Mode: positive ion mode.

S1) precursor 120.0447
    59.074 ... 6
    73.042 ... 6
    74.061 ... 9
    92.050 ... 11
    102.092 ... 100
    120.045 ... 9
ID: Best ion formula, uncertain: C7H6NO+. May be an in-source fragment. Retention 469 s.

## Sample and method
Mass spectrometer: Q Exactive Plus
Study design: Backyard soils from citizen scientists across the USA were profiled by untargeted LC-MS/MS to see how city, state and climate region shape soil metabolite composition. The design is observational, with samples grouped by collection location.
Run details: extract: methanol/dichloromethane/ethyl acetate/acetonitrile 1:1:1:1; state: PA; method: C18 reverse phase, positive mode, Q Exactive Plus; material: backyard soil; setting: city: Etters
Project: Universtiy of Oklahoma USA soils 2019
Tags: soil, citizen science
